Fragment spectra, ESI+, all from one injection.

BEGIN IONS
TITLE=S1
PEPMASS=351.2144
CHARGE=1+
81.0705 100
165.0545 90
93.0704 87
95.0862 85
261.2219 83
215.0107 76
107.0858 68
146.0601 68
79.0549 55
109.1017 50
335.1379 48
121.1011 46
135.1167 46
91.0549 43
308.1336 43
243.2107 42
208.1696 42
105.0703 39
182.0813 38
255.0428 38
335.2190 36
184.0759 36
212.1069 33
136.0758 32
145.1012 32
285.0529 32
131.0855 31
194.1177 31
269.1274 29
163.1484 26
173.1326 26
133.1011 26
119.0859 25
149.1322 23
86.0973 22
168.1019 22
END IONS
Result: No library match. Formula: undetermined. Small ions: 173.1326 C13H17+, 163.1484 C12H19+, 145.1012 C11H13+, 136.0758 C8H10NO+, 135.1167 C10H15+, 133.1011 C10H13+, 131.0855 C10H11+, 121.1011 C9H13+, 119.0859 C9H11+, 109.1017 C8H13+, 107.0858 C8H11+, 105.0703 C8H9+, 95.0862 C7H11+, 93.0704 C7H9+, 91.0549 C7H7+, 81.0705 C6H9+, 79.0549 C6H7+. Eluted at 11.8 min.

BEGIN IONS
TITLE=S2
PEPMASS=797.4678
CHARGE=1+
423.3622 100 C30H47O+
141.0183 84 C6H5O4+
441.3723 67
95.0860 61 C7H11+
109.1015 49 C8H13+
203.1795 43 C15H23+
135.1169 38 C10H15+
107.0859 38 C8H11+
121.1015 36 C9H13+
133.1012 34 C10H13+
85.0291 32 C4H5O2+
161.1325 32 C12H17+
119.0857 32 C9H11+
147.1167 27 C11H15+
149.1324 26 C11H17+
229.1950 25 C17H25+
163.1483 25 C12H19+
189.1640 25 C14H21+
175.1482 25 C13H19+
81.0705 25 C6H9+
177.1637 23 C13H21+
217.1952 23 C16H25+
201.1639 22 C15H21+
123.1171 20 C9H15+
215.1797 20 C16H23+
93.0704 19 C7H9+
105.0703 17 C8H9+
95.0133 17 C5H3O2+
159.1167 17 C12H15+
405.3520 16 C30H45+
145.0497 16 C6H9O4+
111.0808 16 C7H11O+
247.2056 16 C17H27O+
187.1480 15 C14H19+
159.0292 15 C6H7O5+
173.1323 14 C13H17+
END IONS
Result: [M+H]+ of C42H68O14; a weak lead is Soyasaponin III, CC1(C)CC(O)C2(C)CCC3(C)C(=CCC4C5(C)CCC(OC6OC(C(=O)O)C(O)C(O)C6OC6OC(CO)C(O)C(O)C6O)C(C)(CO)C5CCC43C)C2C1 or something close to it. Eluted at 12.4 min.
Chance of each structure for C42H68O14 [M+H]+: 29% Soyasaponin III, CC1(C)CC(O)C2(C)CCC3(C)C(=CCC4C5(C)CCC(OC6OC(C(=O)O)C(O)C(O)C6OC6OC(CO)C(O)C(O)C6O)C(C)(CO)C5CCC43C)C2C1 | 71% something else

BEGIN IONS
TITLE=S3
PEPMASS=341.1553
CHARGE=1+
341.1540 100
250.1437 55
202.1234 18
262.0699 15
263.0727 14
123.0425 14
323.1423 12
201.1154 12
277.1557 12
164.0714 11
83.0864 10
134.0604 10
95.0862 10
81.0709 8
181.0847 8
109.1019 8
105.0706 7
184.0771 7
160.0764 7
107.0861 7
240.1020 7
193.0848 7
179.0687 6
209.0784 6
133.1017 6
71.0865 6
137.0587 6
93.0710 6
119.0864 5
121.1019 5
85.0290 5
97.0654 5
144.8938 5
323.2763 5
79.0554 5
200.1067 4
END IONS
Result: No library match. Formula: undetermined. Small ions: 133.1017 C10H13+, 121.1019 C9H13+, 109.1019 C8H13+, 107.0861 C8H11+, 97.0654 C6H9O+, 95.0862 C7H11+, 85.0290 C4H5O2+. Eluted at 12.5 min.

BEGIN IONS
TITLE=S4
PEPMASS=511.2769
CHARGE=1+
70.0659 100 C4H8N+
283.1288 36 C13H19N2O5+
116.0709 28 C5H10NO2+
END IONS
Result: C24H39N4O8+; most likely C24H38N4O8 as [M+H]+. No structure assigned. A better scan would help confirm this. Eluted at 11.9 min.

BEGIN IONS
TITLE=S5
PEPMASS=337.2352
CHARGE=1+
211.0939 100 C9H16NaO4+
81.0705 52 C6H9+
95.0858 50 C7H11+
83.0861 35 C6H11+
93.0705 33 C7H9+
105.0703 30 C8H9+
322.3199 26
107.0858 25 C8H11+
71.0862 25 C5H11+
111.0446 24 C6H7O2+
97.1017 23 C7H13+
121.1018 23 C9H13+
109.1018 23 C8H13+
222.1861 22
135.1171 19 C10H15+
123.0420 19 C5H8NaO2+
304.3086 18
83.0499 17 C5H7O+
198.1277 16
123.0806 15 C8H11O+
79.0549 12 C6H7+
97.0653 12 C6H9O+
277.1508 11
105.0341 11 C7H5O+
95.0494 11 C6H7O+
84.0895 11
82.0739 10
209.0786 10 C9H14NaO4+
114.0914 10
149.1326 10 C11H17+
182.0801 9
111.0810 9 C7H11O+
91.0545 9 C7H7+
86.0606 9
100.0761 9
85.1019 8 C6H13+
END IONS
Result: Ion formula probably C18H34NaO4+. The call may need more than this one scan. Eluted at 11.9 min.

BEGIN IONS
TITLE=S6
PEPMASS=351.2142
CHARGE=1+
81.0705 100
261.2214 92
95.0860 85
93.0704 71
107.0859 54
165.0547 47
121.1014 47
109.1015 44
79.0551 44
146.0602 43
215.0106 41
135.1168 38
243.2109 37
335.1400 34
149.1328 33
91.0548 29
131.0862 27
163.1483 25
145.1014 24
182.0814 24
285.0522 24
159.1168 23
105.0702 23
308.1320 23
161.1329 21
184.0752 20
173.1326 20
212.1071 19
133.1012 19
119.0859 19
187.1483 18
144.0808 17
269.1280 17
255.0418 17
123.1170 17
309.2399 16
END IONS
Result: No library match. Formula: undetermined. Small ions: 173.1326 C13H17+, 163.1483 C12H19+, 161.1329 C12H17+, 159.1168 C12H15+, 149.1328 C11H17+, 145.1014 C11H13+, 144.0808 C10H10N+, 135.1168 C10H15+, 133.1012 C10H13+, 131.0862 C10H11+, 123.1170 C9H15+, 121.1014 C9H13+, 119.0859 C9H11+, 109.1015 C8H13+, 107.0859 C8H11+, 105.0702 C8H9+, 95.0860 C7H11+, 93.0704 C7H9+, 91.0548 C7H7+, 81.0705 C6H9+. Eluted at 11.7 min.

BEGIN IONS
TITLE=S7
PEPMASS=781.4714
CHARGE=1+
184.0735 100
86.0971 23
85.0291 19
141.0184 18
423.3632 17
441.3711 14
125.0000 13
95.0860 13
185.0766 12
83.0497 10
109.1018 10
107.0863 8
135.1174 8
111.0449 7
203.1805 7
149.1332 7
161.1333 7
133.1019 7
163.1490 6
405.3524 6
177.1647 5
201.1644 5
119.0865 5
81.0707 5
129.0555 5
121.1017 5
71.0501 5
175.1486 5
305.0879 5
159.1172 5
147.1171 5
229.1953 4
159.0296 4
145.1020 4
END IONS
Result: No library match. Formula: undetermined. Small ions: 163.1490 C12H19+, 161.1333 C12H17+, 149.1332 C11H17+, 141.0184 C6H5O4+, 135.1174 C10H15+, 133.1019 C10H13+, 121.1017 C9H13+, 109.1018 C8H13+, 95.0860 C7H11+, 86.0971 C5H12N+, 85.0291 C4H5O2+, 83.0497 C5H7O+. Eluted at 12.2 min.

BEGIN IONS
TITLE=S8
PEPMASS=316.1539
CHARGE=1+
86.0971 100 C5H12N+
261.1097 65
125.0599 28 C7H9O2+
81.0705 26 C6H9+
107.0495 17 C7H7O+
273.0843 17
168.0807 15 C12H10N+
79.0549 15 C6H7+
212.0705 15 C13H10NO2+
95.0860 14 C7H11+
93.0706 14 C7H9+
188.0712 14 C11H10NO2+
109.1016 13 C8H13+
151.0756 13 C9H11O2+
146.1178 13 C7H16NO2+
109.0656 12 C7H9O+
98.0605 12 C5H8NO+
271.1496 12
70.0657 11 C4H8N+
95.0496 11 C6H7O+
123.0806 11 C8H11O+
144.0656 10 C6H10NO3+
108.0530 10
166.9865 10
146.0604 10 C9H8NO+
105.0706 9 C8H9+
145.1014 9 C11H13+
91.0547 8 C7H7+
119.0859 8 C9H11+
147.0440 8 C9H7O2+
200.0711 8 C12H10NO2+
297.1615 8
82.0741 7
83.0497 7 C5H7O+
299.2025 7
146.0947 7
END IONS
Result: Ion formula probably C18H22NO4+. Eluted at 11.6 min.

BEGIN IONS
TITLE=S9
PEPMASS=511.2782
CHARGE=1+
70.0658 100 C4H8N+
283.1289 44 C13H19N2O5+
116.0709 33 C5H10NO2+
END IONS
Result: Ion formula probably C29H39N2O6+. A better scan would help confirm this. Eluted at 11.8 min.

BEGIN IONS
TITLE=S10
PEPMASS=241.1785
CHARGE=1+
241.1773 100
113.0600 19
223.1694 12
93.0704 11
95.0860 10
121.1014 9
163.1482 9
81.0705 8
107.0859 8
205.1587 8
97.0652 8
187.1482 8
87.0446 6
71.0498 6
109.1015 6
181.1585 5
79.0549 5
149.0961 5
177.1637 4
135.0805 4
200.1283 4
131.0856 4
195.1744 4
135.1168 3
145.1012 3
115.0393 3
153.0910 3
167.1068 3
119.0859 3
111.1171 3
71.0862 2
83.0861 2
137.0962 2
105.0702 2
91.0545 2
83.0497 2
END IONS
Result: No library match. Formula: undetermined. Mass differences fit H2O to 223.1694, 2 H2O to 205.1587, 3 H2O to 187.1482, C2H4O2 to 181.1585. Small ions: 163.1482 C12H19+, 137.0962 C9H13O+, 135.1168 C10H15+, 121.1014 C9H13+, 115.0393 C5H7O3+, 113.0600 C6H9O2+, 111.1171 C8H15+, 109.1015 C8H13+, 107.0859 C8H11+, 97.0652 C6H9O+, 95.0860 C7H11+, 93.0704 C7H9+, 87.0446 C4H7O2+, 83.0861 C6H11+, 83.0497 C5H7O+, 81.0705 C6H9+, 79.0549 C6H7+, 71.0862 C5H11+, 71.0498 C4H7O+. Eluted at 11.7 min.

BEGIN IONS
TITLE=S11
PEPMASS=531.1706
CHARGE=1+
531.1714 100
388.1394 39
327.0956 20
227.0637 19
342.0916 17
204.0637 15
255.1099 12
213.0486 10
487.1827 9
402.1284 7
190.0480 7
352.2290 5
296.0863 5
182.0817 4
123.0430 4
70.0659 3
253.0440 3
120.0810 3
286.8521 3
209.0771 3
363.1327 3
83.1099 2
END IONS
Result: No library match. Formula: undetermined. Mass differences fit CO2 to 487.1827, C5H7NO3 to 402.1284. Small ions: 120.0810 C8H10N+. Eluted at 12.5 min.

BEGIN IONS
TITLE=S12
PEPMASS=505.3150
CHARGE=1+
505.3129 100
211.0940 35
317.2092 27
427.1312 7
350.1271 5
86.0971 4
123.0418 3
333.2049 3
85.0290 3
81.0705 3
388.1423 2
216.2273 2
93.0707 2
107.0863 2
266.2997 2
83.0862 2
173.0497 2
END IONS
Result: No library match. Formula: undetermined. Small ions: 85.0290 C4H5O2+, 83.0862 C6H11+, 81.0705 C6H9+. Eluted at 12.6 min.

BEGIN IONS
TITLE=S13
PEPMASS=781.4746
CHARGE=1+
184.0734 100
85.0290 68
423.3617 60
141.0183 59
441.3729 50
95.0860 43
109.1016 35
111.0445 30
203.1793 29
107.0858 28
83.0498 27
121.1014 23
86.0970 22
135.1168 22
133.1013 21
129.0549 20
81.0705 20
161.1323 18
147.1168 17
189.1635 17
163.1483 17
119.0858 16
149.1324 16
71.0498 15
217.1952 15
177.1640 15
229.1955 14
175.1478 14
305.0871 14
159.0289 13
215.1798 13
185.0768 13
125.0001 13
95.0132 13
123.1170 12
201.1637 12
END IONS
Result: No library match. Formula: undetermined. Small ions: 163.1483 C12H19+, 159.0289 C6H7O5+, 149.1324 C11H17+, 147.1168 C11H15+, 141.0183 C6H5O4+, 135.1168 C10H15+, 133.1013 C10H13+, 129.0549 C6H9O3+, 123.1170 C9H15+, 121.1014 C9H13+, 119.0858 C9H11+, 111.0445 C6H7O2+, 109.1016 C8H13+, 107.0858 C8H11+, 95.0860 C7H11+, 95.0132 C5H3O2+, 86.0970 C5H12N+, 85.0290 C4H5O2+, 83.0498 C5H7O+, 81.0705 C6H9+. Eluted at 12.3 min.

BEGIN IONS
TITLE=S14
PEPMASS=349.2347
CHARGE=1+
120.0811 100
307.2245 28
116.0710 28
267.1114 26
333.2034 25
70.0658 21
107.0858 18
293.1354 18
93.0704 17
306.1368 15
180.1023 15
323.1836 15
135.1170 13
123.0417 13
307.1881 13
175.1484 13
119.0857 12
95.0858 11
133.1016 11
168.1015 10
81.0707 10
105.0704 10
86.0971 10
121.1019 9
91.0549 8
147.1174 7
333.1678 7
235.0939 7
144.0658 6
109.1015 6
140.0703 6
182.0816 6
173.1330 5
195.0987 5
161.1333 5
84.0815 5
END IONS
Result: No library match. Formula: undetermined. Mass differences fit C2H2O to 307.2245, C3H6 to 307.1881. Small ions: 147.1174 C11H15+, 144.0658 C6H10NO3+, 135.1170 C10H15+, 133.1016 C10H13+, 121.1019 C9H13+, 120.0811 C8H10N+, 119.0857 C9H11+, 116.0710 C5H10NO2+, 109.1015 C8H13+, 107.0858 C8H11+, 105.0704 C8H9+, 95.0858 C7H11+, 93.0704 C7H9+, 91.0549 C7H7+, 86.0971 C5H12N+, 70.0658 C4H8N+. Eluted at 12.4 min.

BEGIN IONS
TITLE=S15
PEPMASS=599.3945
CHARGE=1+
95.0861 100 C7H11+
109.1016 79 C8H13+
107.0859 74 C8H11+
121.1015 68 C9H13+
135.1170 65 C10H15+
133.1013 64 C10H13+
119.0858 59 C9H11+
203.1796 58 C15H23+
147.1169 49 C11H15+
161.1325 49 C12H17+
81.0705 49 C6H9+
175.1482 49 C13H19+
189.1638 46 C14H21+
229.1951 44 C17H25+
159.1169 43 C12H15+
105.0703 40 C8H9+
149.1325 38 C11H17+
93.0704 37 C7H9+
201.1639 36 C15H21+
215.1795 35 C16H23+
177.1639 35 C13H21+
145.1013 34 C11H13+
423.3621 32 C30H47O+
163.1481 32 C12H19+
173.1325 31 C13H17+
123.1171 31 C9H15+
187.1483 31 C14H19+
217.1951 30 C16H25+
405.3514 25 C30H45+
247.2057 22 C17H27O+
599.3958 22 precursor
191.1795 19 C14H23+
227.1795 19 C17H23+
581.3843 19 C36H53O6+ loss of H2O
219.1746 17 C15H23O+
131.0857 15 C10H11+
END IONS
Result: [M+H-2H2O]+ of C36H58O9; a weak lead is soyasapogenol B 3-O-beta-glucuronide, CC1(C)CC(O)C2(C)CCC3(C)C(=CCC4C5(C)CCC(OC6OC(C(=O)O)C(O)C(O)C6O)C(C)(CO)C5CCC43C)C2C1 or something close to it. Eluted at 12.6 min.
Chance of each structure for C36H58O9 [M+H-2H2O]+: 24% soyasapogenol B 3-O-beta-glucuronide, CC1(C)CC(O)C2(C)CCC3(C)C(=CCC4C5(C)CCC(OC6OC(C(=O)O)C(O)C(O)C6O)C(C)(CO)C5CCC43C)C2C1 | 76% something else

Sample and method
Organism or sample type: Streptomyces clavuligerus
MS platform: Q Exactive
Medium: SY
Extract: PBS
Genotype: wild type
Dataset: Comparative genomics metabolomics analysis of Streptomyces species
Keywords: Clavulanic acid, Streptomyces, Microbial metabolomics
